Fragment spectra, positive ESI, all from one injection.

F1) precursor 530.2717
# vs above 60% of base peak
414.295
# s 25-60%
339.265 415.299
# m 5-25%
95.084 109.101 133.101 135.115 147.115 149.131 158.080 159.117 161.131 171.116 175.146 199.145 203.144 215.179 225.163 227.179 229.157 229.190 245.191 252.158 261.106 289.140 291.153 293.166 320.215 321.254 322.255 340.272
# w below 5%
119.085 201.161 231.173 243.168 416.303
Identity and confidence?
Tentatively glycodeoxycholic acid 3-sulfate, CC(CCC(=O)NCC(=O)O)C1CCC2C3CCC4CC(OS(=O)(=O)O)CCC4(C)C3CC(O)C12C (C26H43NO8S, [M+H]+). Class: Steroids and steroid derivatives. Elutes at 286 s.
Candidates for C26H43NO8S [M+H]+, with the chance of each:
  glycodeoxycholic acid 3-sulfate, CC(CCC(=O)NCC(=O)O)C1CCC2C3CCC4CC(OS(=O)(=O)O)CCC4(C)C3CC(O)C12C: 0.54
  CC(CCC(=O)NCC(=O)O)C1CCC2C3C(O)CC4CC(OS(=O)(=O)O)CCC4(C)C3CCC12C: 0.09
  glycochenodeoxycholic acid 7-sulfate, CC(CCC(=O)NCC(=O)O)C1CCC2C3C(OS(=O)(=O)O)CC4CC(O)CCC4(C)C3CCC12C: 0.05
  none of these: 0.32
Peak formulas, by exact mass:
  339.265: C24H35O+
  321.254: C24H33+
  289.140: C17H21O4+
  252.158: C14H22NO3+
  231.173: C16H23O+
  229.157: C16H21O+
  227.179: C17H23+
  225.163: C17H21+
  215.179: C16H23+
  175.146: C13H19+
  171.116: C13H15+
  161.131: C12H17+
  159.117: C12H15+
  158.080: C7H12NO3+
  149.131: C11H17+
  147.115: C11H15+
  135.115: C10H15+
  133.101: C10H13+
  119.085: C9H11+
  109.101: C8H13+
  95.084: C7H11+

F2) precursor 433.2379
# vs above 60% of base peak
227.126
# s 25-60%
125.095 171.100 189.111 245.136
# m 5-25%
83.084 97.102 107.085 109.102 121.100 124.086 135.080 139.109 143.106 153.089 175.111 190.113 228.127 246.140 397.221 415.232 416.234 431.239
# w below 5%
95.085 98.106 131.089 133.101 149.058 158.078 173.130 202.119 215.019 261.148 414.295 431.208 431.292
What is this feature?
Ion formula probably C21H37O9+. Elutes at 294 s.
Peak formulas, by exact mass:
  415.232: C21H35O8+ (loss of H2O)
  397.221: C21H33O7+ (loss of 2 H2O)
  245.136: C12H21O5+
  227.126: C12H19O4+
  189.111: C9H17O4+
  175.111: C12H15O+
  149.058: C9H9O2+
  143.106: C8H15O2+
  135.080: C9H11O+
  133.101: C10H13+
  125.095: C8H13O+
  121.100: C9H13+
  109.102: C8H13+
  107.085: C8H11+
  97.102: C7H13+
  83.084: C6H11+

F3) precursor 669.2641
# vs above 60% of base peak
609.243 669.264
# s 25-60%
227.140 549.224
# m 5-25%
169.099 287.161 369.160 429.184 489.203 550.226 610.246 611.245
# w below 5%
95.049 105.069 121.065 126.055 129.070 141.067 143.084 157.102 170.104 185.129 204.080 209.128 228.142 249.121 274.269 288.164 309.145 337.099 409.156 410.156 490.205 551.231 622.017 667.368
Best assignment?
Neutral losses: C2H4O2 to 609.243, C6H12O6 to 489.203. No formula scored well. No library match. Elutes at 319 s.

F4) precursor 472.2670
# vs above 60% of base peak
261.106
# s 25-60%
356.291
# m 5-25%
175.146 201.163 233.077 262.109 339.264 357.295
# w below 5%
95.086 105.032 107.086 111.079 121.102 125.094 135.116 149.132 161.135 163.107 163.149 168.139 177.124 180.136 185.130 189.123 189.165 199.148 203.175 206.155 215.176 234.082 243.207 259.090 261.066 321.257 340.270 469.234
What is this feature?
Composition C24H42NO6S+; not identified further. A better scan would help confirm this. Some main peaks are unassigned, so the spectrum may be mixed. Elutes at 283 s.

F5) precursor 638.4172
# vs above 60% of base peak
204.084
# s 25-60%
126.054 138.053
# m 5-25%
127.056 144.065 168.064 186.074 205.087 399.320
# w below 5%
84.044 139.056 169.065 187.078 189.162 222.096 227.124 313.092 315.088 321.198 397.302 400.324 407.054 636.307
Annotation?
Likely formula C35H59NO9 ([M+H]+, ion C35H60NO9+). Elutes at 324 s.

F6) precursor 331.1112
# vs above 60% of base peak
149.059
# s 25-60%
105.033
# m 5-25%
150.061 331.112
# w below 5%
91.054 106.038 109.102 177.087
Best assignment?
Likely formula C16H20O6 ([M+Na]+, ion C16H20NaO6+). Elutes at 287 s.
Candidates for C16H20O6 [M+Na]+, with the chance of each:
  2-[2-(2-prop-2-enoyloxyethoxy)ethoxy]ethyl benzoate, C=CC(=O)OCCOCCOCCOC(=O)c1ccccc1: 0.09
  CCOC(=O)CC1(C2(c3ccccc3)OCCO2)OCCO1: 0.08
  none of these: 0.83
Peak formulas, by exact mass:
  331.112: C16H20NaO6+ precursor
  105.033: C7H5O+

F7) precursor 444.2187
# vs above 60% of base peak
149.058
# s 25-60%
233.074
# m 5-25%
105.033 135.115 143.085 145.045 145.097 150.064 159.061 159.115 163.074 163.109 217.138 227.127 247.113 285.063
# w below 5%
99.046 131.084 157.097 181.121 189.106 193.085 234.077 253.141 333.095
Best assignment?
Likely formula C21H30O9 ([M+NH4]+, ion C21H34NO9+). A better scan would help confirm this. Elutes at 304 s.
Peak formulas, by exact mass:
  285.063: C12H13O8+
  253.141: C14H21O4+
  227.127: C12H19O4+
  193.085: C11H13O3+
  181.121: C11H17O2+
  163.074: C10H11O2+
  159.115: C12H15+
  149.058: C9H9O2+
  143.085: C11H11+
  135.115: C10H15+
  131.084: C10H11+
  105.033: C7H5O+

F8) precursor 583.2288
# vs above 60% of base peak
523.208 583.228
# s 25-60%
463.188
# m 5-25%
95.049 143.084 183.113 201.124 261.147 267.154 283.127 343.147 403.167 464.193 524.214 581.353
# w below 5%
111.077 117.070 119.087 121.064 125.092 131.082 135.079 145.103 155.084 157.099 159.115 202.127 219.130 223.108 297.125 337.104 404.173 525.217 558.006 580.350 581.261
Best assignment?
Neutral losses: C2H4O2 to 523.208, C6H12O6 to 403.167. No formula scored well. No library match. Elutes at 304 s.

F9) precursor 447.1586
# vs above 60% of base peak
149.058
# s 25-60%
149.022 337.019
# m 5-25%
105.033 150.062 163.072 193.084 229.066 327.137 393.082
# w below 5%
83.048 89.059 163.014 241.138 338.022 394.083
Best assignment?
Ion formula probably C23H27O9+. Another ion of the same compound would help confirm this. Elutes at 309 s.
Peak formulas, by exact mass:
  229.066: C17H9O+
  193.084: C11H13O3+
  149.058: C9H9O2+
  149.022: C8H5O3+
  105.033: C7H5O+

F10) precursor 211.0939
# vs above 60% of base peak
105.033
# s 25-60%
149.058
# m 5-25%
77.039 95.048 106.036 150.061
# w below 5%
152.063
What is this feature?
Likely 2-(2-Hydroxyethoxy)ethyl benzoate, O=C(OCCOCCO)c1ccccc1 (C11H14O4, [M+H]+). Class: Benzene and substituted derivatives. Elutes at 314 s.
Candidates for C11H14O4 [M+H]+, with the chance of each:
  2-(2-Hydroxyethoxy)ethyl benzoate, O=C(OCCOCCO)c1ccccc1: 0.75
  none of these: 0.25
Peak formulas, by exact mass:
  149.058: C9H9O2+ (loss of C2H6O2)
  105.033: C7H5O+ benzoyl
  95.048: C6H7O+
  77.039: C6H5+ phenyl

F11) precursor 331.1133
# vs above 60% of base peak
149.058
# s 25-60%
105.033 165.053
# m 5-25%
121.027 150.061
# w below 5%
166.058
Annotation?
Likely formula C18H18O6 ([M+H]+, ion C18H19O6+). Elutes at 315 s.
Candidates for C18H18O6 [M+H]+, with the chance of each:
  O=C(OCCOCCOC(=O)c1ccc(O)cc1)c1ccccc1 (in silico): 0.16
  O=C(OCCOCCOC(=O)c1ccccc1O)c1ccccc1 (in silico): 0.03
  none of these: 0.81
Peak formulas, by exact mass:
  165.053: C9H9O3+
  149.058: C9H9O2+
  121.027: C7H5O2+
  105.033: C7H5O+

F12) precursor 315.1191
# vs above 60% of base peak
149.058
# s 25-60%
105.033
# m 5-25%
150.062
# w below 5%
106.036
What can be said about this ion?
Likely Diethylene glycol dibenzoate, O=C(OCCOCCOC(=O)c1ccccc1)c1ccccc1 (C18H18O5, [M+H]+). A better scan would help confirm this. Elutes at 283 s.
Candidates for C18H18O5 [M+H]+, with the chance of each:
  Diethylene glycol dibenzoate, O=C(OCCOCCOC(=O)c1ccccc1)c1ccccc1: 0.84
  none of these: 0.16
Peak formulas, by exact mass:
  149.058: C9H9O2+
  105.033: C7H5O+ benzoyl

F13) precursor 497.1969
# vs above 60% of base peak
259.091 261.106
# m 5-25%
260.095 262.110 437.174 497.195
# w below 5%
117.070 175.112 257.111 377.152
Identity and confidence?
Ion formula probably C22H34NaO11+. A better scan would help confirm this. Elutes at 288 s.
Peak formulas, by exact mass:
  497.195: C22H34NaO11+ precursor
  437.174: C20H30NaO9+ (loss of C2H4O2)
  259.091: C13H16NaO4+

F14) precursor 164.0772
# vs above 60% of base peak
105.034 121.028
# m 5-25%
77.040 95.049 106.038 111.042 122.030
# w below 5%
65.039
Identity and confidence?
Ion formula probably C10H11O2+. The selected precursor is its M+1 isotope peak. Elutes at 307 s.

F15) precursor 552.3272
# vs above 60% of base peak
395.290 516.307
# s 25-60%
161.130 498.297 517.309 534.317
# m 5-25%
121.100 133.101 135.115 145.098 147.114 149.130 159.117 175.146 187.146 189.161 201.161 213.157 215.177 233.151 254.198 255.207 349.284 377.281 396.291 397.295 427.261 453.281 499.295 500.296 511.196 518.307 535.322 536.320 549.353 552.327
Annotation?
Ion formula probably C30H50NO6S+. A better scan would help confirm this. Elutes at 312 s.

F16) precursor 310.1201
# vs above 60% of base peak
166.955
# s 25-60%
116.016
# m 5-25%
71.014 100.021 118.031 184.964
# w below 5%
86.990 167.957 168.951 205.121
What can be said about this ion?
Ion formula probably C12H25NO4PS+. Elutes at 300 s.
Candidates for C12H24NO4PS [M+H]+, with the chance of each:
  CCCCOP(=O)(OCCCC)SC=CC(=O)NC (in silico): 0.13
  none of these: 0.87
Peak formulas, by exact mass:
  118.031: C4H8NOS+
  116.016: C4H6NOS+
  100.021: C4H6NS+

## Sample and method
Species: Homo sapiens
Instrument: maXis
Study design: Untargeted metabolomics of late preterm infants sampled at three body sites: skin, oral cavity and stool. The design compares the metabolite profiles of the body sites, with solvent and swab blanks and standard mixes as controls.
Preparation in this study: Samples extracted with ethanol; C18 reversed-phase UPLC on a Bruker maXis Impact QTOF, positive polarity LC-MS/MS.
Clinical group: healthy late preterm infant
Method: C18 RP-UPLC maXis Impact positive mode
Material: feces
Accession: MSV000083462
